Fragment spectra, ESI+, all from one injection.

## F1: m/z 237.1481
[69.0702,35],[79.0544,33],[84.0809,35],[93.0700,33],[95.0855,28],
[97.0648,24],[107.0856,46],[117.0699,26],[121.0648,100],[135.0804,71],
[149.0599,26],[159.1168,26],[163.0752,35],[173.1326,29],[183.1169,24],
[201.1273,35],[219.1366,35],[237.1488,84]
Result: Precursor loses 2 H2O to 201.1273, 3 H2O to 183.1169, CH2O2 + H2O to 173.1326. Small ions: 121.0648 C8H9O+, 107.0856 C8H11+, 84.0809 C5H10N+. Commonly read as 84.0809 (lysine or pipecolate immonium), though other structures fit. Retention time: 1.9 min.

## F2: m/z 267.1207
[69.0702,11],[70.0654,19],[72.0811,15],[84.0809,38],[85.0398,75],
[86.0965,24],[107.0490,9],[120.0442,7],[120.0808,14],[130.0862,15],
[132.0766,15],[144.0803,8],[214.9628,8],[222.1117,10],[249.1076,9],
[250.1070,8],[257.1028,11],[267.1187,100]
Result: Tentative formulas, best first: C10H15N6O3+ (score 0.37, explains 80%). Small ions: 86.0965 C5H12N+, 85.0398 C3H5N2O+, 84.0809 C5H10N+. Commonly read as 86.0965 (leucine or isoleucine immonium), 84.0809 (lysine or pipecolate immonium), though other structures fit. Retention time: 1.8 min.

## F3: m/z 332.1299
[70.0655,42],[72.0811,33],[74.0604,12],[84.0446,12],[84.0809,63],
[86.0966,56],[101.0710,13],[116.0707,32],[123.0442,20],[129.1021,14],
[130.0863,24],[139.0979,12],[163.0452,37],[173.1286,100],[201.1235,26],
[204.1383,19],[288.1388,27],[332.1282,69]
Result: Small ions: 86.0966 C5H12N+, 84.0809 C5H10N+, 70.0655 C4H8N+. Commonly read as 86.0966 (leucine or isoleucine immonium), 84.0809 (lysine or pipecolate immonium), 70.0655 (proline immonium), though other structures fit. Retention time: 1.7 min.

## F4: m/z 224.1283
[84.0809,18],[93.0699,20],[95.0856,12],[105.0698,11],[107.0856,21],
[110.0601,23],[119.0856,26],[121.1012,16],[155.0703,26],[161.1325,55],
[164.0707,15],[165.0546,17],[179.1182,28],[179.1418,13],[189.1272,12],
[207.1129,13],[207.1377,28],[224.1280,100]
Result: Tentative composition C12H18NO3+. Retention time: 1.7 min.

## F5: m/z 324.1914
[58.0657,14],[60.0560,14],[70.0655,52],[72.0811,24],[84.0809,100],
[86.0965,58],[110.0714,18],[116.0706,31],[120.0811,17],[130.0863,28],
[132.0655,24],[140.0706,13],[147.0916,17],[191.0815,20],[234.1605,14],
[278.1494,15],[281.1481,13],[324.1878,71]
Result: Tentative formulas, best first: C16H26N3O4+ (score 0.60, explains 96%). If right, neutral C16H25N3O4, [M+H]+. Precursor loses C2H6O to 278.1494. Small ions: 86.0965 C5H12N+, 84.0809 C5H10N+, 70.0655 C4H8N+. Commonly read as 86.0965 (leucine or isoleucine immonium), 84.0809 (lysine or pipecolate immonium), 70.0655 (proline immonium), though other structures fit. Retention time: 1.8 min.

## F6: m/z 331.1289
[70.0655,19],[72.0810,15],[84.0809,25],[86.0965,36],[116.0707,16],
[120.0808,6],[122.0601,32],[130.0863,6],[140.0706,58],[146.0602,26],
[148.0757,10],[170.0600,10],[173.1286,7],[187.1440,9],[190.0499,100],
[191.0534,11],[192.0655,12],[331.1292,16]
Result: Tentative formulas, best first: C17H19N2O5+ (score 0.88, explains 90%). If right, neutral C17H18N2O5, [M+H]+. Small ions: 140.0706 C7H10NO2+, 122.0601 C7H8NO+, 86.0965 C5H12N+. Commonly read as 86.0965 (leucine or isoleucine immonium), though other structures fit. Retention time: 1.8 min.

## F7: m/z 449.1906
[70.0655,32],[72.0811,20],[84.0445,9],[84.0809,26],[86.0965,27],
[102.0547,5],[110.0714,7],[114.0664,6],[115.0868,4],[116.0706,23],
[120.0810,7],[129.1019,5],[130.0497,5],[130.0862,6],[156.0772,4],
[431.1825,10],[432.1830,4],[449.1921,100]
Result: Tentative formulas, best first: C22H29N2O8+ (score 0.74, explains 88%). If right, neutral C22H28N2O8, [M+H]+. Small ions: 86.0965 C5H12N+, 84.0809 C5H10N+, 70.0655 C4H8N+. Commonly read as 86.0965 (leucine or isoleucine immonium), 84.0809 (lysine or pipecolate immonium), 70.0655 (proline immonium), though other structures fit. Retention time: 1.7 min.

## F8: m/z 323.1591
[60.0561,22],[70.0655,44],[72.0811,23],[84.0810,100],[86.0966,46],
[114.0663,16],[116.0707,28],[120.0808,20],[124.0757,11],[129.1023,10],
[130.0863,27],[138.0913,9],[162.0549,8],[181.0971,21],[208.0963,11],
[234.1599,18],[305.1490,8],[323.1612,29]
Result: Tentative formulas, best first: C16H23N2O5+ (score 0.78, explains 91%). If right, neutral C16H22N2O5, [M+H]+. Precursor loses C8H13NO5 to 120.0808. Small ions: 86.0966 C5H12N+, 84.0810 C5H10N+, 70.0655 C4H8N+. Commonly read as 86.0966 (leucine or isoleucine immonium), 84.0810 (lysine or pipecolate immonium), 70.0655 (proline immonium), though other structures fit. Retention time: 1.7 min.

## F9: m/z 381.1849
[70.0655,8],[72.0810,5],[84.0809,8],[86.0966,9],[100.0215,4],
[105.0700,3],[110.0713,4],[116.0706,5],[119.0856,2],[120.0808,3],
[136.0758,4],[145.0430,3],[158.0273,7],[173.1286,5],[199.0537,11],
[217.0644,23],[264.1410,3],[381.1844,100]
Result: Tentative formulas, best first: C19H29N2O4S+ (score 0.17, explains 96%). Small ions: 86.0966 C5H12N+, 84.0809 C5H10N+, 70.0655 C4H8N+. Commonly read as 86.0966 (leucine or isoleucine immonium), 84.0809 (lysine or pipecolate immonium), 70.0655 (proline immonium), though other structures fit. Retention time: 1.9 min.

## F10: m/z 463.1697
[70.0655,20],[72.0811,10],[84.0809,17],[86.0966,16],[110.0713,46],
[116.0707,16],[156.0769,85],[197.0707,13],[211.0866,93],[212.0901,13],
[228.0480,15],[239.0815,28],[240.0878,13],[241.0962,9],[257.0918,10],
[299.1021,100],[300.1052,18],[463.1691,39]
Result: Likely metal adduct ion. Retention time: 1.8 min.

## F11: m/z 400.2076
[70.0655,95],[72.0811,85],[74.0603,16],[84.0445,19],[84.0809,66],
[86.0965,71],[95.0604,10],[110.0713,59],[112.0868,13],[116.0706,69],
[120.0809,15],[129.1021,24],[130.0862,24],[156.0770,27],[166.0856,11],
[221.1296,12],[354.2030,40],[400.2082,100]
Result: Tentative composition C18H30N3O7+. Another ion of the same compound would help confirm this. Retention time: 1.7 min.

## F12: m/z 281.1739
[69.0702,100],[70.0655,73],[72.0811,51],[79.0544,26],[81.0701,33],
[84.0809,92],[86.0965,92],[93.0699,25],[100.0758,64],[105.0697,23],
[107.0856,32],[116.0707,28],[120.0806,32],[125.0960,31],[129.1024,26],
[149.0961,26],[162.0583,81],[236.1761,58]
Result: Small ions: 86.0965 C5H12N+, 84.0809 C5H10N+, 69.0702 C5H9+. Commonly read as 86.0965 (leucine or isoleucine immonium), 84.0809 (lysine or pipecolate immonium), though other structures fit. Retention time: 1.7 min.

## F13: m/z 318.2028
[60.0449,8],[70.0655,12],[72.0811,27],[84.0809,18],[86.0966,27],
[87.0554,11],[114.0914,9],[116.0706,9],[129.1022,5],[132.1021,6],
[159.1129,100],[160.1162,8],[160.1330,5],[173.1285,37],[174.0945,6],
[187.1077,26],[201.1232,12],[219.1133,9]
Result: [M+H]+ of C14H27N3O5; a weak lead is Ser-Val-Leu, CC(C)CC(NC(=O)C(NC(=O)C(N)CO)C(C)C)C(=O)O or something close to it. Retention time: 1.8 min.
Chance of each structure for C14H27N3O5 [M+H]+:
  Ser-Val-Ile, CCC(C)C(NC(=O)C(NC(=O)C(N)CO)C(C)C)C(=O)O, p=20%
  Ser-Val-Leu, CC(C)CC(NC(=O)C(NC(=O)C(N)CO)C(C)C)C(=O)O, p=15%
  Ser-Leu-Val, CC(C)CC(NC(=O)C(N)CO)C(=O)NC(C(=O)O)C(C)C, p=7%
  not listed, p=58%

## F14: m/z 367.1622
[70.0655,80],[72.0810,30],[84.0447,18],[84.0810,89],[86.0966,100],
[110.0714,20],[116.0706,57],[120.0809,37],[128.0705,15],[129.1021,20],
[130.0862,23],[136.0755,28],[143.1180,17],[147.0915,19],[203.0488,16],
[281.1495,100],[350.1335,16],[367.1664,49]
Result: Tentative composition C16H23N4O6+. Retention time: 1.7 min.

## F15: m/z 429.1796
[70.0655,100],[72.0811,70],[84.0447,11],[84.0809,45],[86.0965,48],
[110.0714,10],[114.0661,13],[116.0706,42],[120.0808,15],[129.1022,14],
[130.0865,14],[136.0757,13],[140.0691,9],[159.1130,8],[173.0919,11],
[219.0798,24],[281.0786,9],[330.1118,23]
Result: Tentative composition C18H29N4O6S+. Retention time: 1.8 min.

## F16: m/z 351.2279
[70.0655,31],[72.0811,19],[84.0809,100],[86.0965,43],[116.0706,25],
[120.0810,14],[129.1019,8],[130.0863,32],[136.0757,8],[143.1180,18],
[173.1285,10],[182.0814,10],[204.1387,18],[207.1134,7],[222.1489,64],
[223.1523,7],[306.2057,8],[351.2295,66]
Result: C19H31N2O4+; most likely C19H30N2O4 as [M+H]+. No structure assigned. Retention time: 1.8 min.

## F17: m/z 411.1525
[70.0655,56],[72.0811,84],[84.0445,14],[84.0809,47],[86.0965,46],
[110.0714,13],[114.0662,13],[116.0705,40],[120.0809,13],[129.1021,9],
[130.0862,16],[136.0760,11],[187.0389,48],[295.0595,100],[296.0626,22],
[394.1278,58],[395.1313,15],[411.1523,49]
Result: Tentative formulas, best first: C14H27N4O8S+ (score 0.14, explains 92%). Precursor loses NH3 to 394.1278. Small ions: 84.0809 C5H10N+, 72.0811 C4H10N+, 70.0655 C4H8N+. Commonly read as 84.0809 (lysine or pipecolate immonium), 70.0655 (proline immonium), though other structures fit. Retention time: 1.8 min.

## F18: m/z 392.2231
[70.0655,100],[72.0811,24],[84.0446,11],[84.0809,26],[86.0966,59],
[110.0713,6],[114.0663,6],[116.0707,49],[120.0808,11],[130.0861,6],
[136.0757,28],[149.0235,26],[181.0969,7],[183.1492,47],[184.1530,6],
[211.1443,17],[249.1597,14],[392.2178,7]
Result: Small ions: 116.0707 C5H10NO2+, 86.0966 C5H12N+, 70.0655 C4H8N+. Commonly read as 86.0966 (leucine or isoleucine immonium), 70.0655 (proline immonium), though other structures fit. Retention time: 1.9 min.

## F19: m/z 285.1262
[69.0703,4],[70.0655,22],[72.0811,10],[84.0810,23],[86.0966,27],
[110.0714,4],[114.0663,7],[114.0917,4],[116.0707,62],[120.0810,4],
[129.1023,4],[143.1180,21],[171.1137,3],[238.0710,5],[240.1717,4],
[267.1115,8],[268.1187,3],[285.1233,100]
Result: Tentative formulas, best first: C13H21N2O3S+ (score 0.49, explains 77%). Small ions: 116.0707 C5H10NO2+, 86.0966 C5H12N+, 84.0810 C5H10N+. Commonly read as 86.0966 (leucine or isoleucine immonium), 84.0810 (lysine or pipecolate immonium), though other structures fit. Retention time: 1.7 min.

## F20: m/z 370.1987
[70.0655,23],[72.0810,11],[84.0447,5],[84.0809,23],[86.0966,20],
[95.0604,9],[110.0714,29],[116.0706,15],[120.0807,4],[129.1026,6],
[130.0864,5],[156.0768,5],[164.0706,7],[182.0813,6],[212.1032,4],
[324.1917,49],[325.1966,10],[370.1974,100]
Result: C17H28N3O6+; most likely C17H27N3O6 as [M+H]+. No structure assigned. A better scan would help confirm this. Retention time: 1.7 min.
Chance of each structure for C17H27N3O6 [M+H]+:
  O=C(O)CCCCCCCCC(O)C(=O)NC(Cc1cnc[nH]1)C(=O)O (in silico), p=6%
  O=C(O)CCCCCCCC(O)CC(=O)NC(Cc1cnc[nH]1)C(=O)O (in silico), p=4%
  not listed, p=90%

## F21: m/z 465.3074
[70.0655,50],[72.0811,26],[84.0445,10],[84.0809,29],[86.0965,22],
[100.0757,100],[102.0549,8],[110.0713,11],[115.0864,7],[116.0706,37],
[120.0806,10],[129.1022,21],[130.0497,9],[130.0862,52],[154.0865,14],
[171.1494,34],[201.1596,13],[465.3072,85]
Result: C24H41N4O5+; most likely C24H40N4O5 as [M+H]+. No structure assigned. Retention time: 1.7 min.
Chance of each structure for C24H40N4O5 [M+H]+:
  CC(=O)NCCCNCCCCN(CCCNC(=O)C(C)O)C(=O)CCc1ccc(O)cc1 (in silico), p=11%
  not listed, p=89%

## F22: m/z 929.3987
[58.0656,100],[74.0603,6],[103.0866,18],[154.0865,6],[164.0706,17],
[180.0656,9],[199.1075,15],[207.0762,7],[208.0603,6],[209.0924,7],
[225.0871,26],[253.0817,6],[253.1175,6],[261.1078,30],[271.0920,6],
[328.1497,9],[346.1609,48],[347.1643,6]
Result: Small ions: 103.0866 C4H11N2O+, 74.0603 C3H8NO+, 58.0656 C3H8N+. Retention time: 1.8 min.

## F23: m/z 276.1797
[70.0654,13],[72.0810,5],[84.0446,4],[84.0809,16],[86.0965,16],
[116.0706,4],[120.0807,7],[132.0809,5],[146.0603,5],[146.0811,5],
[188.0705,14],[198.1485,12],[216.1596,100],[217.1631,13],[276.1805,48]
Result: C13H26NO5+; most likely C13H25NO5 as [M+H]+. No structure assigned. Retention time: 1.8 min.

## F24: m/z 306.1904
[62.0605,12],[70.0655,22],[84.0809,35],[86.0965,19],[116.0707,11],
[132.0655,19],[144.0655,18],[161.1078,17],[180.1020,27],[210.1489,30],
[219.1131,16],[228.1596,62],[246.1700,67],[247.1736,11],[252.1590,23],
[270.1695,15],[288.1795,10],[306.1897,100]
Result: C14H28NO6+; most likely C14H27NO6 as [M+H]+. No structure assigned. Retention time: 1.8 min.

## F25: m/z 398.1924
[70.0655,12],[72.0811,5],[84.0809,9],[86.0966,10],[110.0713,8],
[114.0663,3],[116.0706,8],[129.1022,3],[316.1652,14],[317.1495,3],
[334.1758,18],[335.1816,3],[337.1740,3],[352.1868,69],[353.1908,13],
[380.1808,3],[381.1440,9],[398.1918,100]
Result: Tentative composition C18H28N3O7+. Retention time: 1.8 min.

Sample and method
Source: Mus musculus
MS platform: Q Exactive
Study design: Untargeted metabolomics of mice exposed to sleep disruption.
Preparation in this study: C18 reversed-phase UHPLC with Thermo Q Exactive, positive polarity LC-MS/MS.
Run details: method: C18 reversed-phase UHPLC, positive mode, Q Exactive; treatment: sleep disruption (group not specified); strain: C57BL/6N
Dataset: ONR MouseStudy
Tags: Sleep disruption
Repository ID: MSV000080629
